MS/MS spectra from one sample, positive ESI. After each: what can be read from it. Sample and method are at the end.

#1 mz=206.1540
77.039 6 C6H5+
92.061 6
102.049 6
103.054 13 C8H7+
105.069 100 C8H9+
106.073 26
107.070 7
115.055 6
129.064 7
143.079 7
149.059 7
162.096 6
165.069 6
169.053 6
Best ion formula, uncertain: C13H20NO+. Eluted at 6.9 min.

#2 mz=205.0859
79.052 9
81.069 7 C6H9+
103.056 19 C8H7+
105.071 100 C8H9+
106.077 7
118.079 7
121.031 19
121.063 8
133.075 7
149.024 41 C8H5O3+ loss of C4H8
150.025 11
153.985 9
184.992 8
187.013 7
Likely formula C12H12O3 ([M+H]+, ion C12H13O3+). Eluted at 7.1 min.

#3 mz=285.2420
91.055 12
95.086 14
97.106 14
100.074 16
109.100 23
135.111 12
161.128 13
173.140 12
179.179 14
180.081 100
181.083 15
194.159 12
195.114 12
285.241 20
Unknown. Eluted at 7.1 min.

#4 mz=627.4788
130.066 42
140.034 22
163.141 6
229.198 9 C17H25+
308.951 6
323.253 45 C18H36NaO3+
325.233 100 C17H34NaO4+
326.238 32
327.227 50
328.233 11
366.239 8
384.251 9
624.034 24
625.034 16
Best ion formula, uncertain: C34H68NaO8+. This scan alone may not settle the call. Eluted at 7.3 min.

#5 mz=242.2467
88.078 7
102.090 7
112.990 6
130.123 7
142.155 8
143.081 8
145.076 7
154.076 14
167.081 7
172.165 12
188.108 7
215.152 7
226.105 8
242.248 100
Best ion formula, uncertain: C15H32NO+. This scan alone may not settle the call. Eluted at 7.5 min.

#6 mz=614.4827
89.060 66 C4H9O2+
133.086 100 C6H13O3+
177.112 35 C8H17O4+
195.121 15 C8H19O5+
265.165 15 C12H25O6+
301.139 57
311.252 31
315.223 15
327.228 89
339.250 15
415.251 86 C18H39O10+
416.255 18
611.344 30
612.333 15
Best ion formula, uncertain: C31H68NO10+. Eluted at 7.6 min.

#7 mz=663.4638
89.065 9
230.164 9
291.224 10
303.230 17
304.225 10
347.214 12
347.280 12 C19H39O5+
349.234 99
350.245 18
351.247 23
365.135 12
612.875 9
622.019 11
663.462 100 precursor
Best ion formula, uncertain: C33H68NaO11+. Another ion of the same compound would help confirm this. Eluted at 7.6 min.

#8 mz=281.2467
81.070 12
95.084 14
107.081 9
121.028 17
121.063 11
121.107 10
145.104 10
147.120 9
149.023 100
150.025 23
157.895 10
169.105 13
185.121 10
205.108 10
Best ion formula, uncertain: C18H33O2+. This scan alone may not settle the call. Much of the strong signal is not assigned to this ion. Eluted at 7.8 min.

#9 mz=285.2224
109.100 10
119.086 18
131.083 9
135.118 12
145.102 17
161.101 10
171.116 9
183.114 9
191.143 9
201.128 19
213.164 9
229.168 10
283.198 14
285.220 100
Best ion formula, uncertain: C20H29O+. Eluted at 7.8 min.

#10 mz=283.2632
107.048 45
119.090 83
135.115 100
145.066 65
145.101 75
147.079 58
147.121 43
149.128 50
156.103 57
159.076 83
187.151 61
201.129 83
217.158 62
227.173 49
Best ion formula, uncertain: C18H35O2+. This scan alone may not settle the call. Much of the strong signal is not assigned to this ion. Eluted at 7.9 min.

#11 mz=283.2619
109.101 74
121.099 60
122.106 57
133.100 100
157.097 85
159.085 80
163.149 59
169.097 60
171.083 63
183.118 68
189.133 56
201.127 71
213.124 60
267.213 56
Ion formula C18H35O2+; adduct and structure open. This scan alone may not settle the call. Much of the strong signal is not assigned to this ion. Eluted at 8.0 min.

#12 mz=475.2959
91.059 2
147.117 3
175.019 4
251.047 100
252.051 16
307.109 82 C16H20O4P+
308.112 15
309.110 2
363.171 80 C20H28O4P+
364.174 17
365.171 2
381.184 2
419.232 7 C24H36O4P+ loss of C4H8
420.232 4
[M+H]+ of C28H43O4P; best candidate, uncertain: bis(2,4-ditert-butylphenyl) hydrogen phosphate, CC(C)(C)c1ccc(OP(=O)(O)Oc2ccc(C(C)(C)C)cc2C(C)(C)C)c(C(C)(C)C)c1. Likely class: Organic phosphoric acids and derivatives. Eluted at 8.1 min.
Possible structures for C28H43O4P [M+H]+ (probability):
bis(2,4-ditert-butylphenyl) hydrogen phosphate, CC(C)(C)c1ccc(OP(=O)(O)Oc2ccc(C(C)(C)C)cc2C(C)(C)C)c(C(C)(C)C)c1: 56%
something else: 44%

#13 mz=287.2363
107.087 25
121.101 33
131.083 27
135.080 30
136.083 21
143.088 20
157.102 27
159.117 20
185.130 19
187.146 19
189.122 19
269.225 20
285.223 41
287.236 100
Ion formula C20H31O+; adduct and structure open. Eluted at 8.2 min.

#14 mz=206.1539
79.052 16
99.124 5
103.055 17 C8H7+
105.070 100 C8H9+
106.074 30
106.099 6
124.087 7
125.090 5
131.057 7
146.054 7
155.058 6
163.031 5
165.068 6
177.101 6
Ion formula C13H20NO+; adduct and structure open. This scan alone may not settle the call. Eluted at 8.5 min.

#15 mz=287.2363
95.086 17 C7H11+
105.070 21 C8H9+
131.088 19 C10H11+
133.102 26 C10H13+
135.116 25 C10H15+
145.101 24 C11H13+
157.098 16
171.115 20 C13H15+
173.131 23 C13H17+
185.133 20 C14H17+
199.144 18
269.226 18 C20H29+ loss of H2O
285.221 30
287.236 100 precursor
Ion formula C20H31O+; adduct and structure open. Eluted at 8.7 min.

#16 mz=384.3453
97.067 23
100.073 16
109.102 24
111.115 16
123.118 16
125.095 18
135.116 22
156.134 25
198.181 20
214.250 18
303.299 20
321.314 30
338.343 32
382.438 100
Ion formula C23H46NO3+; adduct and structure open. This scan alone may not settle the call. Eluted at 8.7 min.

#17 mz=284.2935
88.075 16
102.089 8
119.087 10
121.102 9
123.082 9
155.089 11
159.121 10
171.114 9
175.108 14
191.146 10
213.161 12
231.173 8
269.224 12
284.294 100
Best ion formula, uncertain: C18H38NO+. This scan alone may not settle the call. Eluted at 8.8 min.

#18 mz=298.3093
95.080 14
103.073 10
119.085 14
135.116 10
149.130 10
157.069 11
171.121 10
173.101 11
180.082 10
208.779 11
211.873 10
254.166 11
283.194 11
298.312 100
Best ion formula, uncertain: C19H40NO+. This scan alone may not settle the call. Eluted at 9.0 min.

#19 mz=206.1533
77.039 10 C6H5+
79.055 10 C6H7+
103.053 28 C8H7+
104.058 5
105.069 100 C8H9+
106.073 7
121.102 6 C9H13+ loss of C4H7NO
129.109 5
130.033 6
131.058 7
132.083 5
144.079 5
159.053 6
160.073 6
Ion formula C13H20NO+; adduct and structure open. This scan alone may not settle the call. Eluted at 9.1 min.

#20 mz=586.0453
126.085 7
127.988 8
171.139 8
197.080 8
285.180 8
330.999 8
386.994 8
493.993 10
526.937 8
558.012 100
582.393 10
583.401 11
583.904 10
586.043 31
Neutral losses: C2H4 to 558.012. Eluted at 9.5 min.

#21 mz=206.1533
77.040 14 C6H5+
79.055 6 C6H7+
103.054 55 C8H7+
104.056 13
105.069 100 C8H9+
106.073 10
107.075 6
118.061 5
129.066 5
137.091 6
144.100 6
147.067 5
149.065 5
162.065 5
Best ion formula, uncertain: C13H20NO+. Eluted at 9.6 min.

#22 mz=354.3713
88.078 6 C4H10NO+
97.098 5
102.089 5
116.107 4 C6H14NO+
121.100 4 C9H13+
137.131 5 C10H17+
158.153 5 C9H20NO+
170.150 4
172.167 4
200.199 7 C12H26NO+
214.214 4
284.292 51 C18H38NO+ loss of C5H10
285.295 6
354.372 100 precursor
Likely formula C23H47NO ([M+H]+, ion C23H48NO+). Eluted at 9.8 min.
Possible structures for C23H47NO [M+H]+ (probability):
amylamine-C18:0, CCCCCCCCCCCCCCCCCC(=O)NCCCCC: 10%
N-(3-methylbutyl)octadecanamide, CCCCCCCCCCCCCCCCCC(=O)NCCC(C)C: 9%
something else: 81%

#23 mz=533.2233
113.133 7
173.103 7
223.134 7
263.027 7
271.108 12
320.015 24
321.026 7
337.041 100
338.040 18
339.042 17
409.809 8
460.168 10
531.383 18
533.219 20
Low-mass fragments fit 113.133 C8H17+. Eluted at 9.8 min.

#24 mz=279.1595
56.024 8
81.066 8
93.032 10 C6H5O+
115.057 10
119.087 8 C9H11+
121.069 8
135.118 8 C10H15+
138.094 7
149.023 100 C8H5O3+
150.024 13
159.116 9 C12H15+
184.125 8
195.118 7 C15H15+ loss of CH8O4
277.189 8
Tentatively Dibutyl phthalate, CCCCOC(=O)c1ccccc1C(=O)OCCCC or a related isomer (C16H22O4, [M+H]+). Likely class: Benzene and substituted derivatives. Eluted at 10.0 min.
Possible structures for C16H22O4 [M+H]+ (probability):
Octyl hydrogen phthalate, CCCCCCCCOC(=O)c1ccccc1C(=O)O: 24%
Dibutyl phthalate, CCCCOC(=O)c1ccccc1C(=O)OCCCC: 8%
Butyl isobutyl phthalate, CCCCOC(=O)c1ccccc1C(=O)OCC(C)C: 4%
something else: 64%

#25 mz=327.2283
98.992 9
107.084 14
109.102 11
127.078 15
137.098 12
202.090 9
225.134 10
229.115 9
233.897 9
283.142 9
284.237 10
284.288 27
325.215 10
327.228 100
Best ion formula, uncertain: C20H32NaO2+. Another ion of the same compound would help confirm this. Eluted at 10.1 min.

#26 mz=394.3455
134.096 23 C9H12N+
135.099 2
250.158 1
251.165 6
252.169 1
282.220 1
322.251 28 C23H32N+ loss of C5H12
323.255 13
324.259 2
394.346 100 precursor
[M+H]+ of C28H43N; best candidate, uncertain: DODPA, CC(C)(C)CC(C)(C)c1ccc(Nc2ccc(C(C)(C)CC(C)(C)C)cc2)cc1. Likely class: Benzene and substituted derivatives. Eluted at 10.1 min.
Possible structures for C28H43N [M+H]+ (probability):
DODPA, CC(C)(C)CC(C)(C)c1ccc(Nc2ccc(C(C)(C)CC(C)(C)C)cc2)cc1: 69%
CCCCCC(C)(C)c1ccc(Nc2ccc(C(C)(C)CCCCC)cc2)cc1: 12%
CCC(C)(C)C(C)(C)c1ccc(Nc2ccc(C(C)(C)C(C)(C)CC)cc2)cc1: 4%
something else: 15%

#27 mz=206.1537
49.964 4
79.053 7 C6H7+
102.047 4
102.089 3
103.052 11
104.053 6
105.069 100 C8H9+
106.071 13
118.069 4
149.031 4
161.070 4
163.082 4
174.114 4
188.111 3
Ion formula C13H20NO+; adduct and structure open. This scan alone may not settle the call. Eluted at 10.1 min.

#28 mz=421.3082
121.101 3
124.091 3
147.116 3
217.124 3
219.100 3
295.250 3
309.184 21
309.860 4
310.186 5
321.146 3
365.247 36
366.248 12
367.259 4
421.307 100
Neutral losses: C4H8 to 365.247. Formula candidates: C24H41N2O4+ 0.10. Eluted at 10.2 min.

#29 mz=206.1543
71.985 10
102.097 9
103.055 23 C8H7+
105.032 11 C7H5O+
105.070 100 C8H9+
106.074 14
109.063 11
122.100 10
132.067 10
133.065 10 C9H9O+ loss of C4H11N
135.012 9
145.968 9
146.059 10
149.041 9
Best ion formula, uncertain: C13H20NO+. Eluted at 10.6 min.

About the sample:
Source given for the study: environmental samples
Acquired on: maXis
Preparation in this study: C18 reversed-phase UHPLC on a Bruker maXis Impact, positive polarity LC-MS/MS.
Material: bacterial isolate
Setting: cave
Project: Cave Bacteria Metabolic Profiling
Repository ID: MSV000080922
